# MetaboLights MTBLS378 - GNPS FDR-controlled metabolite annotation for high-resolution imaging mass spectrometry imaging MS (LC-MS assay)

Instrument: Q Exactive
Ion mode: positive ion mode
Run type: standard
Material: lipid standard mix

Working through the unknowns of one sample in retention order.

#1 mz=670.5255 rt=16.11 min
Intense (above 25% of base peak): 253.0709 [C12H13O6+]; 309.1335 [C16H21O6+]; 327.1440 [C16H23O7+]; 355.0702
Moderate (5-25%): 167.0555 [C5H11O6+]; 181.0497 [C9H9O4+]; 184.0736; 209.0815 [C11H13O4+]; 211.0600 [C10H11O5+]; 229.0708 [C10H13O6+]; 239.0949; 299.0627; 371.1018; 383.2064; 439.2694; 476.0041
Faint (below 5%): 71.0863; 91.0581; 149.0450; 193.0503; 221.0850; 223.0644; 225.0422; 235.0601 [C12H11O5+]; 240.0961; 271.0820 [C12H15O7+]; 359.0272; 360.0300; 373.0809; 418.9933; 419.9944; 429.0886; 475.0027; 490.0557; 564.0747; 670.5233 [C38H72NO8+ (precursor)]
Call: Best ion formula, uncertain: C38H72NO8+. A better scan would help confirm this. Estimated probability 0.69.

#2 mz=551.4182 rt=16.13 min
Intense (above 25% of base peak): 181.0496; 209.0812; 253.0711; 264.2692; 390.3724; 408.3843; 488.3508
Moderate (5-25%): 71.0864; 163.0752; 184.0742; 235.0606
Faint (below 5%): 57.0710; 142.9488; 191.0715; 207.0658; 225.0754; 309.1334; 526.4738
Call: Ranked ion formulas (unconfirmed): C28H60N2O6P+, score 0.38. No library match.

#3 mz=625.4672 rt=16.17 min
Intense (above 25% of base peak): 211.0603 [C10H11O5+]; 253.0709 [C12H13O6+]
Moderate (5-25%): 71.0864 [C5H11+]; 184.0735; 193.0499 [C10H9O4+]; 207.0660 [C11H11O4+]; 209.0813 [C11H13O4+]; 229.0712 [C10H13O6+]; 235.0605 [C12H11O5+]; 271.0822 [C12H15O7+]; 309.1334 [C16H21O6+]; 327.1446 [C16H23O7+]
Faint (below 5%): 57.0707; 163.0759; 181.0505 [C9H9O4+]; 181.0865; 191.0711; 225.0766 [C11H13O5+]; 263.1288 [C15H19O4+]; 281.1374; 338.8511; 356.0712; 383.2072; 419.9413
Call: Best ion formula, uncertain: C36H65O8+. Estimated probability 0.65.

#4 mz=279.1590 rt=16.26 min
Intense (above 25% of base peak): 149.0235 [C8H5O3+]
Moderate (5-25%): 57.0709 [C4H9+]; 256.0025
Faint (below 5%): 150.0302; 167.0339; 250.2165; 250.9883; 257.0247; 270.9688
Call: [M+H]+ of C16H22O4; a weak lead is Dibutyl phthalate, CCCCOC(=O)c1ccccc1C(=O)OCCCC or something close to it. Class: Benzene and substituted derivatives. A better scan would help confirm this. Estimated probability 0.53.
Candidates for C16H22O4 [M+H]+, with the chance of each: Dibutyl phthalate, CCCCOC(=O)c1ccccc1C(=O)OCCCC 53% | Diisobutyl phthalate, CC(C)COC(=O)c1ccccc1C(=O)OCC(C)C 8% | Butyl isobutyl phthalate, CCCCOC(=O)c1ccccc1C(=O)OCC(C)C 8% | none of these 31%

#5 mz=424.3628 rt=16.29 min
Intense (above 25% of base peak): 133.0864; 239.1489 [C10H23O6+]
Moderate (5-25%): 89.0606; 177.1127; 280.2641; 407.3330
Faint (below 5%): 158.0365; 178.8097; 357.6728
Call: Likely Laureth-5, CCCCCCCCCCCCOCCOCCOCCOCCOCCO or a close isomer (C22H46O6, [M+NH4]+). Estimated probability 0.75.
Candidates for C22H46O6 [M+NH4]+, with the chance of each: Laureth-5, CCCCCCCCCCCCOCCOCCOCCOCCOCCO 17% | CCCCCCCCCCC(C)OCCOCCOCCOCCOCCO 17% | none of these 66%

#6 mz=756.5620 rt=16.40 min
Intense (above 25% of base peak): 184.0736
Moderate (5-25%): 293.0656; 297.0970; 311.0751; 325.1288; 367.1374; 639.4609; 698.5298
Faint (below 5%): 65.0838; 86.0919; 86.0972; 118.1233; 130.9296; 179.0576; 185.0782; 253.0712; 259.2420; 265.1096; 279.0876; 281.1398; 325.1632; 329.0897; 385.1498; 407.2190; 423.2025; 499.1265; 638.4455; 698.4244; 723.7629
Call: Ranked ion formulas (unconfirmed): C40H79NNaO10+, score 0.10. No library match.

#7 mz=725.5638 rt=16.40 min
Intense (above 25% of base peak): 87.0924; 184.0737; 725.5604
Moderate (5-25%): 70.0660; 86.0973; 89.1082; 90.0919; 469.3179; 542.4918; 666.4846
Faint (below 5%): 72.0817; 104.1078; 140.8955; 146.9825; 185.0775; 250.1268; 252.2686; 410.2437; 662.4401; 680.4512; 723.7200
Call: Fragments with one fitting formula: 90.0919 C4H12NO+, 89.1082 C4H13N2+, 87.0924 C4H11N2+, 86.0973 C5H12N+. No confident formula. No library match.

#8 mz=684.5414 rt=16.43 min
Intense (above 25% of base peak): 225.0760 [C11H13O5+]; 243.0865 [C11H15O6+]; 355.2117 [C19H31O6+]
Moderate (5-25%): 207.0653 [C11H11O4+]; 337.2012 [C19H29O5+]; 467.3372 [C27H47O6+]; 684.5410 [C39H74NO8+ (precursor)]
Faint (below 5%): 184.0737; 319.1901
Call: Ion C39H74NO8+, likely [M+NH4]+ of C39H70O8; structure open. Estimated probability 0.76.

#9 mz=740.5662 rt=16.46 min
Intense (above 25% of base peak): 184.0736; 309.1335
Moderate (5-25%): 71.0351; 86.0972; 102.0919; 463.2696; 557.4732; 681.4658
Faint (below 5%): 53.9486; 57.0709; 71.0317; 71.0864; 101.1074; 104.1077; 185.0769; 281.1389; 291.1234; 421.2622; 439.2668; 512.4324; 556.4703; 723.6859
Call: Fragments with one fitting formula: 102.0919 C5H12NO+, 86.0972 C5H12N+. No confident formula. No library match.

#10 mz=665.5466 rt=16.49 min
Intense (above 25% of base peak): 276.1233 [C15H18NO4+]; 294.1338 [C15H20NO5+]
Moderate (5-25%): 184.0738; 204.1386 [C13H18NO+]
Faint (below 5%): 57.0703; 71.0864; 250.1436 [C14H20NO3+]; 266.1392; 336.1814; 406.2583
Call: Best ion formula, uncertain: C39H73N2O6+. Estimated probability 0.51.

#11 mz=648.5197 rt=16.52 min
Intense (above 25% of base peak): 204.1385 [C13H18NO+]; 276.1233 [C15H18NO4+]; 294.1338 [C15H20NO5+]
Moderate (5-25%): 184.0736; 250.1440 [C14H20NO3+]
Faint (below 5%): 57.0708; 71.0863 [C5H11+]; 174.1283; 266.1390
Call: Best ion formula, uncertain: C39H70NO6+. This ion alone may not settle the call. Estimated probability 0.69.

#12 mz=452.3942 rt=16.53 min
Intense (above 25% of base peak): 239.1494 [C10H23O6+]
Moderate (5-25%): 89.0606; 133.0864
Faint (below 5%): 198.2543; 294.8450; 344.9597
Call: [M+NH4]+ of C24H50O6; a weak lead is CCCCCCCCCCCCCCOCCOCCOCCOCCOCCO or something close to it. Estimated probability 0.52.
Candidates for C24H50O6 [M+NH4]+, with the chance of each: CCCCCCCCCCCCCCOCCOCCOCCOCCOCCO 42% | none of these 58%

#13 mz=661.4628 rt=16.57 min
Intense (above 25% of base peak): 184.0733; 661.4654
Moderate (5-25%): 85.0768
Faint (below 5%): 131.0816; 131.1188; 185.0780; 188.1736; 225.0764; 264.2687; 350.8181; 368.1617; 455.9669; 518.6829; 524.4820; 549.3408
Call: Fragments with one fitting formula: 131.0816 C5H11N2O2+, 85.0768 C4H9N2+. No confident formula. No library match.

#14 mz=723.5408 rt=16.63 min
Intense (above 25% of base peak): 184.0736; 540.4755 [C34H63NNaO2+]; 664.4684 [C36H68NNaO6P+ loss of C3H9N]; 723.5422 [C39H77N2NaO6P+ (precursor)]
Moderate (5-25%): 86.0972 [C5H12N+]; 185.0772; 309.1326; 599.5072; 625.5177
Faint (below 5%): 74.0973; 85.0769; 104.1078; 120.9670; 146.9819; 186.0789; 522.4615; 603.5396; 644.8270; 689.4095; 721.0091
Call: Best ion formula, uncertain: C39H77N2NaO6P+. Estimated probability 0.75.

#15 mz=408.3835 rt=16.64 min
Intense (above 25% of base peak): 264.2690 [C18H34N+]; 390.3723; 408.3850 [C26H50NO2+ (precursor)]
Moderate (5-25%): 158.0378; 168.1384 [C10H18NO+]; 195.1230; 277.1646; 282.2798 [C18H36NO+]; 372.8110
Faint (below 5%): 90.1129; 388.0269
Call: Ion C26H50NO2+, likely [M+H-H2O]+ of C26H51NO3; structure open. Class: Sphingolipids. Estimated probability 0.86.
